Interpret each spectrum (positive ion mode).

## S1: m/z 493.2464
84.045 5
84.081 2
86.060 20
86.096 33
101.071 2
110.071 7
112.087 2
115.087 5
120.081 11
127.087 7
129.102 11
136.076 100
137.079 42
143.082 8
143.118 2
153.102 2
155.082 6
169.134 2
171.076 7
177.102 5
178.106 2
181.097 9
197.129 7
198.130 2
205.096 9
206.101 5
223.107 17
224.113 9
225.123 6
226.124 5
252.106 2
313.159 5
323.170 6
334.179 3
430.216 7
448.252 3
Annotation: By mass alone: 171.076 C7H11N2O3+, 155.082 C7H11N2O2+, 143.082 C6H11N2O2+, 136.076 C8H10NO+, 129.102 C6H13N2O+, 127.087 C6H11N2O+, 120.081 C8H10N+, 115.087 C5H11N2O+, 110.071 C5H8N3+, 86.096 C5H12N+, 86.060 C4H8NO+, 84.045 C4H6NO+. No confident formula. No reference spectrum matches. Elutes at 2.1 min.

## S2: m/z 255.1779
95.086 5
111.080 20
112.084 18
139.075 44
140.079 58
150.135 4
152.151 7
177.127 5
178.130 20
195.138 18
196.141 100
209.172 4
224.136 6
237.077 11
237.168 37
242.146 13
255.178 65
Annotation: The ion is C14H24NO3+. What was isolated is the M+1 isotope of that ion. Elutes at 2.9 min.

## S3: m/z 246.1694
81.070 4
86.096 4
91.054 2
105.070 3
119.085 3
123.117 4 C9H15+ loss of C3H9NO4
133.101 5 C10H13+ loss of C2H11NO4
139.112 3
147.117 36 C11H15+ loss of CH9NO4
157.101 3
165.127 30 C11H17O+ loss of CH7NO3
175.111 11 C12H15O+ loss of H9NO3
183.139 2
193.122 72 C12H17O2+ loss of 2 H2O + NH3
211.133 54 C12H19O3+ loss of H2O + NH3
229.143 100 C12H21O4+ loss of NH3
Annotation: Likely the lipid FA 12:2;O2 (C12H20O4, [M+NH4]+). Estimated probability 0.70. Elutes at 3.2 min.

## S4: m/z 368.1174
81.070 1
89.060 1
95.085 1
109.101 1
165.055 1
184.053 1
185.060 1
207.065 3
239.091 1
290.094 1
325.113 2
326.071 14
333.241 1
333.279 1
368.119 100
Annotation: Mass differences fit C3H6 to 326.071, HNCO to 325.113. Candidate ion formulas, none certain: C13H22NO11+, score 0.82. Assuming C13H22NO11+: fragment formulas: 326.071 C10H16NO11+, 325.113 C12H21O10+, 239.091 C12H15O5+, 207.065 C11H11O4+, 185.060 C12H9O2+, 165.055 C9H9O3+, 95.085 C7H11+, 89.060 C4H9O2+, 81.070 C6H9+. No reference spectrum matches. Elutes at 5.5 min.

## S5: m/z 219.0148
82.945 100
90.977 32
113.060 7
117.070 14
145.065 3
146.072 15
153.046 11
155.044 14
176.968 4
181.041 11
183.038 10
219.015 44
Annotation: Mass differences fit HCl to 183.038. No confident formula. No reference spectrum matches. Elutes at 5.7 min.

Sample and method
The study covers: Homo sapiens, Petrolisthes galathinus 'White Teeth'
Instrument: Q Exactive
Sample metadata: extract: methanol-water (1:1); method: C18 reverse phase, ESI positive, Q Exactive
Dataset: phase2 1000 teeth
